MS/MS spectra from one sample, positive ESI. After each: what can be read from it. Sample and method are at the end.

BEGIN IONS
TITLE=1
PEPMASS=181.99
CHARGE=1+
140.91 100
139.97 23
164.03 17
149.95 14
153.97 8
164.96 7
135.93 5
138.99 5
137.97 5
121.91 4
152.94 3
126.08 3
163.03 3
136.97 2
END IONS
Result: Likely inorganic or metal-containing ion. Elutes at 11 s.

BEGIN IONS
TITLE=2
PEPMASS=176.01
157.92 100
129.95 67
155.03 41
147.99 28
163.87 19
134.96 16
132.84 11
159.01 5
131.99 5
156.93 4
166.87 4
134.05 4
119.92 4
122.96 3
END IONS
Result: Likely inorganic or metal-containing ion. Elutes at 68 s.

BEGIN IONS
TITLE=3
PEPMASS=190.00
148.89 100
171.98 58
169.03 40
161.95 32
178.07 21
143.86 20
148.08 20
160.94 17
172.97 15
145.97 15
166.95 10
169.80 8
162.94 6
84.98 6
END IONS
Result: Likely inorganic or metal-containing ion. Elutes at 71 s.

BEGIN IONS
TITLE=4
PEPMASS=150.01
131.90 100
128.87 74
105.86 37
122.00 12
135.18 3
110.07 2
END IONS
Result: Likely inorganic or metal-containing ion. Elutes at 75 s.

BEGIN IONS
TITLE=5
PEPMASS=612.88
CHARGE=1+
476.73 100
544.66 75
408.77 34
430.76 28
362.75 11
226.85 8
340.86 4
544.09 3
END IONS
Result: Likely inorganic or metal-containing ion. Elutes at 81 s.

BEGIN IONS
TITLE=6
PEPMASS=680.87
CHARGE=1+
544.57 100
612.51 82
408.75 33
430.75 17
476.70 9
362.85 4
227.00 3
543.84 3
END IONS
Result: Likely inorganic or metal-containing ion. Elutes at 82 s.

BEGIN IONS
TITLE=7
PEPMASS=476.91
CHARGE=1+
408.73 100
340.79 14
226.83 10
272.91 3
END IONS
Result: Likely inorganic or metal-containing ion. Elutes at 83 s.

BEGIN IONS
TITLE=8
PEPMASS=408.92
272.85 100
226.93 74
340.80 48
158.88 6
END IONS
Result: Likely inorganic or metal-containing ion. Elutes at 85 s.

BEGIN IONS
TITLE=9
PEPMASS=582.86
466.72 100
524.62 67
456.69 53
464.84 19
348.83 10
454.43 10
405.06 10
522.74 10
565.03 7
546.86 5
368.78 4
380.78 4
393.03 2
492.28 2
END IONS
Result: Likely inorganic or metal-containing ion. Elutes at 89 s.

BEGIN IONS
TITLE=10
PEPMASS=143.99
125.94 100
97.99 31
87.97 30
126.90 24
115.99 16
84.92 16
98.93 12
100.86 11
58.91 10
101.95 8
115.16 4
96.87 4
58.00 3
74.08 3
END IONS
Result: Likely inorganic or metal-containing ion. Elutes at 408 s.

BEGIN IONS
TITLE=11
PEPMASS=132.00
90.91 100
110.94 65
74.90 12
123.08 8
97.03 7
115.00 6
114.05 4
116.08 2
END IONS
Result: Likely inorganic or metal-containing ion. Elutes at 1918 s.

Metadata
Organism: Ircinia campana
Acquired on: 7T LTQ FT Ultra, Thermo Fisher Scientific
Run details: setting: near-shore hard bottom reef; treatment: inhalant reef water; method: reverse phase LC, positive ESI, FT-ICR; material: seawater dissolved organic matter extract
Study: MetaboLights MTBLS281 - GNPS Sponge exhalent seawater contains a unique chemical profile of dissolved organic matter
